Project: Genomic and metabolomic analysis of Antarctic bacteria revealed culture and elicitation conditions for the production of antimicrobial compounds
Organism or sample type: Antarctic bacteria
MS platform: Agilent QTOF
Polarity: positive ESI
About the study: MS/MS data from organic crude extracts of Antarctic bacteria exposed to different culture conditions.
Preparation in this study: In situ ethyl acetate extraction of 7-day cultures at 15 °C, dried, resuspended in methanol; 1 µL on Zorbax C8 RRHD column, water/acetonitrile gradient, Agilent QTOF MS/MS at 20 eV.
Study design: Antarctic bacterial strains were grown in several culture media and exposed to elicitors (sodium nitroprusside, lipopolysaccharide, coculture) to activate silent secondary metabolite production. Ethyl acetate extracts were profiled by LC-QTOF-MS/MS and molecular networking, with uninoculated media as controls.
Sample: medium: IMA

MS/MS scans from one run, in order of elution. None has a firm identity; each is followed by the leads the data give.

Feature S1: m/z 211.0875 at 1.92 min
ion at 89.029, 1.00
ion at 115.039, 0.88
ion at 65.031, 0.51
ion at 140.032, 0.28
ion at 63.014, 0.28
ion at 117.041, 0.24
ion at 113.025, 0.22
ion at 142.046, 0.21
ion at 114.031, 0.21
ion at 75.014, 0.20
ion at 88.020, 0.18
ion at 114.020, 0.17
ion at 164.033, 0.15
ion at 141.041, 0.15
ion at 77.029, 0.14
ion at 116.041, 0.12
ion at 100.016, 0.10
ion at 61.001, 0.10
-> Best ion formula, uncertain: C13H11N2O+. A better scan would help confirm this. Some main peaks are unassigned, so the spectrum may be mixed.

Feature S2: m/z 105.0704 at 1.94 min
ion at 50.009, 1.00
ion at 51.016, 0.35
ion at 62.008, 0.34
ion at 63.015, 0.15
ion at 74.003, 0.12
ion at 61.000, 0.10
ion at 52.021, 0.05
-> Ion formula C8H9+; adduct and structure open. Some main peaks are unassigned, so the spectrum may be mixed.

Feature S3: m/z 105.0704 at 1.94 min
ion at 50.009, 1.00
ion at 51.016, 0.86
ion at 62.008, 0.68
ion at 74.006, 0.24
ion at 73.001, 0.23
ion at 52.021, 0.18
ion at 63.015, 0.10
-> Ion formula C8H9+; adduct and structure open. Some main peaks are unassigned, so the spectrum may be mixed.

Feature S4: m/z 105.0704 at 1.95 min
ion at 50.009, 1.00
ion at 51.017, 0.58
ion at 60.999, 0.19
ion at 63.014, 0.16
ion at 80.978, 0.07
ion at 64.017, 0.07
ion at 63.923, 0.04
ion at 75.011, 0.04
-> Ion formula C8H9+; adduct and structure open. Some main peaks are unassigned, so the spectrum may be mixed.

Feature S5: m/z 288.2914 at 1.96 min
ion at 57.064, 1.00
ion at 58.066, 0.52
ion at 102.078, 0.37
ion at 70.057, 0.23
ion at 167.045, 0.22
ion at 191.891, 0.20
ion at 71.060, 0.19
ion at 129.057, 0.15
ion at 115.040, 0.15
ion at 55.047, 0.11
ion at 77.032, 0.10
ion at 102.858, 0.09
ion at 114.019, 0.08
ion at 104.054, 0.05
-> Best ion formula, uncertain: C17H38NO2+. A better scan would help confirm this. Some main peaks are unassigned, so the spectrum may be mixed.

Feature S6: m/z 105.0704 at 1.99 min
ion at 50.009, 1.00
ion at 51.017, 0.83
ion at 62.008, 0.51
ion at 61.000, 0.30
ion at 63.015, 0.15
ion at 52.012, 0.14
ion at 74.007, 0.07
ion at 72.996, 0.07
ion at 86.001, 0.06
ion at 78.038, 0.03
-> Ion formula C8H9+; adduct and structure open. Some main peaks are unassigned, so the spectrum may be mixed.

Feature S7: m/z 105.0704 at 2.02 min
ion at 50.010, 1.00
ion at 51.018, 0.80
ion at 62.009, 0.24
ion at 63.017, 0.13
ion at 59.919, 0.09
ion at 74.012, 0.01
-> Ion formula C8H9+; adduct and structure open. Some main peaks are unassigned, so the spectrum may be mixed.

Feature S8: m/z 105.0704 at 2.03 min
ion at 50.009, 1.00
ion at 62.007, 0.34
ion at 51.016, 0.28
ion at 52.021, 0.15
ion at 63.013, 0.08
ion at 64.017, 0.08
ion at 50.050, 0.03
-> Ion formula C8H9+; adduct and structure open. Some main peaks are unassigned, so the spectrum may be mixed.

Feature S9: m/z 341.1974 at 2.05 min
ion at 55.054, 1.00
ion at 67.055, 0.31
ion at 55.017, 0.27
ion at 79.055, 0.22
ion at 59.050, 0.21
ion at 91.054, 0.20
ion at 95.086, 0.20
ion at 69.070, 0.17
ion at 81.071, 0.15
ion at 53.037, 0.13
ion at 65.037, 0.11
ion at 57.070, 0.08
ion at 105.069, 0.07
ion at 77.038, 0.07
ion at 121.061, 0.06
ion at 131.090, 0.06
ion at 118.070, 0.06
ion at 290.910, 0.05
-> By mass alone: 95.086 C7H11+, 91.054 C7H7+, 81.071 C6H9+, 79.055 C6H7+, 69.070 C5H9+, 67.055 C5H7+, 59.050 C3H7O+, 57.070 C4H9+, 55.054 C4H7+, 55.017 C3H3O+. Possible markers: 91.054 (benzyl or tropylium).

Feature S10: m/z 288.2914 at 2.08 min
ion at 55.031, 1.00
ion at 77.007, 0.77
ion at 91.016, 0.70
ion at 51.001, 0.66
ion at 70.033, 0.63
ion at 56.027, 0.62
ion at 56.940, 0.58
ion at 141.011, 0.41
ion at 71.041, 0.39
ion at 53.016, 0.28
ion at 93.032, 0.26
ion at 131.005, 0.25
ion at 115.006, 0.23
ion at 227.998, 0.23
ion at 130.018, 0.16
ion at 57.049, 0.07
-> Ion formula C17H38NO2+; adduct and structure open. A better scan would help confirm this. Some main peaks are unassigned, so the spectrum may be mixed.

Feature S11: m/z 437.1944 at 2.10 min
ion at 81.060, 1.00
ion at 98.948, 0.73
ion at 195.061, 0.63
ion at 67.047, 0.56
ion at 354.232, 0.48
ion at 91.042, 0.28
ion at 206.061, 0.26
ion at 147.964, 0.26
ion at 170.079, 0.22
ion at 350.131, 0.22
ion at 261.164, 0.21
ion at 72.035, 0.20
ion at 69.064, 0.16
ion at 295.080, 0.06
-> Best ion formula, uncertain: C24H30NaO6+. A better scan would help confirm this. Some main peaks are unassigned, so the spectrum may be mixed.

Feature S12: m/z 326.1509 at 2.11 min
ion at 140.050, 1.00 <C10H6N+>
ion at 167.060, 0.28 <C11H7N2+>
ion at 141.052, 0.10
ion at 166.054, 0.05
ion at 113.038, 0.04 <C9H5+>
ion at 114.034, 0.03
ion at 168.065, 0.02
ion at 116.050, 0.02
ion at 65.036, 0.02
ion at 139.052, 0.01
ion at 115.054, 0.01
ion at 55.055, 0.01
-> Ion C18H20N3O3+, likely [M+H]+ of C18H19N3O3; structure open.
Chance of each structure for C18H19N3O3 [M+H]+: CC(C)CC(NC(=O)c1cc2c(cn1)[nH]c1ccccc12)C(=O)O (7%); CCC(C)C(NC(=O)c1cc2c(cn1)[nH]c1ccccc12)C(=O)O (7%); something else (86%)

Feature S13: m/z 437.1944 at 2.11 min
ion at 151.030, 1.00
ion at 105.070, 0.86 <C8H9+>
ion at 157.088, 0.83
ion at 170.109, 0.66
ion at 55.017, 0.63
ion at 307.125, 0.58
ion at 134.034, 0.55
ion at 420.128, 0.43
ion at 91.056, 0.38
ion at 97.063, 0.30 <C4H10NaO+>
ion at 79.054, 0.28 <C6H7+>
ion at 143.073, 0.24
ion at 230.092, 0.21
-> Best ion formula, uncertain: C24H30NaO6+. A better scan would help confirm this.
Chance of each structure for C24H30O6 [M+Na]+: Eplerenone, COC(=O)C1CC2=CC(=O)CCC2(C)C23OC2CC2(C)C(CCC24CCC(=O)O4)C13 (18%); something else (82%)

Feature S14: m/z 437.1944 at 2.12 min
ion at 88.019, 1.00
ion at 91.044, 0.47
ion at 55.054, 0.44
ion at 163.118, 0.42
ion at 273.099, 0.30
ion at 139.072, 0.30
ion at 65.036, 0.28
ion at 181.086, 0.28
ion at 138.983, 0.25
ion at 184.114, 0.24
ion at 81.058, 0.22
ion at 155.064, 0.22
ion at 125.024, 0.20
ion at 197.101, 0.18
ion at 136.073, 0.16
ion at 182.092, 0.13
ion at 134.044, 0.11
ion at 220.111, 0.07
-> Best ion formula, uncertain: C24H30NaO6+. A better scan would help confirm this. Some main peaks are unassigned, so the spectrum may be mixed.

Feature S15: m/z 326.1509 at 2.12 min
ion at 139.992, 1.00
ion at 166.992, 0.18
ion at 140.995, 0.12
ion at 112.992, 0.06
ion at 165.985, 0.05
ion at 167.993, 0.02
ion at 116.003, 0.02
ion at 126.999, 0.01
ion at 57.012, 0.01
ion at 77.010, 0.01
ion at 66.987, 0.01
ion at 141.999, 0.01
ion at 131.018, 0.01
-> Best ion formula, uncertain: C18H20N3O3+. A better scan would help confirm this. Some main peaks are unassigned, so the spectrum may be mixed.

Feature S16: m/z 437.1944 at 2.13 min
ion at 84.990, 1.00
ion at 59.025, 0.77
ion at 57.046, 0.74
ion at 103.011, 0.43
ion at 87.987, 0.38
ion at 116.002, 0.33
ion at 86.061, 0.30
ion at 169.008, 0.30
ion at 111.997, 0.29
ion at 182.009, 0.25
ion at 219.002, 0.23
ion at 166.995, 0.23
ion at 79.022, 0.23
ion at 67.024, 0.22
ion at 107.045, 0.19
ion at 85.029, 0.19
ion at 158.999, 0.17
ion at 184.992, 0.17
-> Best ion formula, uncertain: C24H30NaO6+. A better scan would help confirm this. Some main peaks are unassigned, so the spectrum may be mixed.

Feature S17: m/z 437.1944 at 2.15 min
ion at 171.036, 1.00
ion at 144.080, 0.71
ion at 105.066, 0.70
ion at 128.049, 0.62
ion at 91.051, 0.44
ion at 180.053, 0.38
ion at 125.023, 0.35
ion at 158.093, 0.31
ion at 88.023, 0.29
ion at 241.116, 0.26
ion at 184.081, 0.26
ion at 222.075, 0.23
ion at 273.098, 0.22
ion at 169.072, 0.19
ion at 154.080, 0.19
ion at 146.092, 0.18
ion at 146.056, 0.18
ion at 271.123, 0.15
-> Best ion formula, uncertain: C24H30NaO6+. A better scan would help confirm this. Some main peaks are unassigned, so the spectrum may be mixed.

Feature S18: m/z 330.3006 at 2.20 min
ion at 87.044, 1.00 <C4H7O2+>
ion at 55.055, 0.40 <C4H7+>
ion at 57.070, 0.27 <C4H9+>
ion at 81.069, 0.15 <C6H9+>
ion at 65.038, 0.15 <C5H5+>
ion at 70.064, 0.14
ion at 79.054, 0.13 <C6H7+>
ion at 91.054, 0.10 <C7H7+>
ion at 170.099, 0.10
ion at 271.123, 0.09
ion at 88.076, 0.09
ion at 105.069, 0.08 <C8H9+>
ion at 129.065, 0.08
ion at 68.978, 0.08
ion at 56.027, 0.07
ion at 55.040, 0.07
ion at 106.072, 0.07
ion at 144.083, 0.07
-> Ion formula C19H40NO3+; adduct and structure open. A better scan would help confirm this.

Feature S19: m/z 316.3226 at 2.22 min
ion at 57.071, 1.00 <C4H9+>
ion at 70.065, 0.56 <C4H8N+>
ion at 55.017, 0.27 <C3H3O+>
ion at 55.056, 0.21 <C4H7+>
ion at 56.048, 0.21 <C3H6N+>
ion at 77.039, 0.18
ion at 70.004, 0.13
ion at 55.042, 0.11
ion at 131.067, 0.10
ion at 88.072, 0.08
ion at 66.043, 0.06
ion at 74.059, 0.04 <C3H8NO+>
ion at 92.049, 0.04
ion at 130.033, 0.03
-> [M+H]+ of C19H41NO2; a weak lead is 2-[2-hydroxyethyl(pentadecyl)amino]ethanol, CCCCCCCCCCCCCCCN(CCO)CCO or something close to it. Likely class: Organonitrogen compounds.
Chance of each structure for C19H41NO2 [M+H]+: 2-[2-hydroxyethyl(pentadecyl)amino]ethanol, CCCCCCCCCCCCCCCN(CCO)CCO (53%); something else (47%)

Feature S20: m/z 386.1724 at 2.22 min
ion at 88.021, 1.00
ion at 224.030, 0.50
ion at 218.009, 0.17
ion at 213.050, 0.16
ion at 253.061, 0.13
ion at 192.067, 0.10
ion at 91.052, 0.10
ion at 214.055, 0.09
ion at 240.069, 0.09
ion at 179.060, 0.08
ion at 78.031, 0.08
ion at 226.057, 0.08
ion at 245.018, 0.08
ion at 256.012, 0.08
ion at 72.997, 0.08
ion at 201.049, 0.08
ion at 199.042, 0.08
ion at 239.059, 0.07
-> Tentative formulas, best first: C17H28N3O5S+ 0.10.

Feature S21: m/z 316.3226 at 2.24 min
ion at 57.070, 1.00 <C4H9+>
ion at 70.064, 0.49
ion at 71.067, 0.23
ion at 291.725, 0.15
ion at 128.063, 0.12
ion at 106.061, 0.11
ion at 102.075, 0.09
ion at 102.047, 0.07
ion at 264.790, 0.07
ion at 74.061, 0.07
ion at 142.053, 0.05
ion at 181.090, 0.05
-> Ion formula C19H42NO2+; adduct and structure open. A better scan would help confirm this.

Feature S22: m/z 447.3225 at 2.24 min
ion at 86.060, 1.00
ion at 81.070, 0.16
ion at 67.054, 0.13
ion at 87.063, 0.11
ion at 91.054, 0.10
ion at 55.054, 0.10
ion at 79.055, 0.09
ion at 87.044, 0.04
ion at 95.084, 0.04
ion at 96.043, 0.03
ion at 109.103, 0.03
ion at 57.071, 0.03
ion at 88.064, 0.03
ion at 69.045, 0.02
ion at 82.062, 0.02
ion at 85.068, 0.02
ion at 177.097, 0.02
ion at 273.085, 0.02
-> By mass alone: 91.054 C7H7+, 86.060 C4H8NO+, 81.070 C6H9+, 79.055 C6H7+, 67.054 C5H7+, 55.054 C4H7+. Tentative formulas, best first: C23H47N2O4S+ 0.12; C26H43N2O4+ 0.09.

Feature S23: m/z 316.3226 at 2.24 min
ion at 57.070, 1.00 <C4H9+>
ion at 70.064, 0.35 <C4H8N+>
ion at 55.053, 0.16 <C4H7+>
ion at 71.071, 0.13
ion at 159.064, 0.11
ion at 62.057, 0.08
ion at 58.075, 0.07
ion at 177.054, 0.06
ion at 66.047, 0.06
ion at 107.085, 0.04
-> [M+H]+ of C19H41NO2; a weak lead is 2-[2-hydroxyethyl(pentadecyl)amino]ethanol, CCCCCCCCCCCCCCCN(CCO)CCO or something close to it. Likely class: Organonitrogen compounds.
Chance of each structure for C19H41NO2 [M+H]+: 2-[2-hydroxyethyl(pentadecyl)amino]ethanol, CCCCCCCCCCCCCCCN(CCO)CCO (53%); something else (47%)

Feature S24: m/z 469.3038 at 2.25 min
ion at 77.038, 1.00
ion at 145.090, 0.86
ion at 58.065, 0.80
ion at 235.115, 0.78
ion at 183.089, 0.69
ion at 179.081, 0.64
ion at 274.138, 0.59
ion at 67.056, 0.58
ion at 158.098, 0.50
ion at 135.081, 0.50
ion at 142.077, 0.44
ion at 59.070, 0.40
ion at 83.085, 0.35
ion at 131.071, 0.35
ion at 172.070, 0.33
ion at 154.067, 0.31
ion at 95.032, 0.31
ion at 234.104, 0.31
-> By mass alone: 83.085 C6H11+, 67.056 C5H7+, 58.065 C3H8N+.

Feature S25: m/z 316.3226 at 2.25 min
ion at 57.070, 1.00 <C4H9+>
ion at 70.065, 0.38
ion at 106.083, 0.21
ion at 77.037, 0.18
ion at 159.076, 0.14
ion at 55.053, 0.12 <C4H7+>
ion at 216.085, 0.12
ion at 95.911, 0.09
ion at 180.085, 0.08
ion at 168.077, 0.07
-> Best ion formula, uncertain: C19H42NO2+.
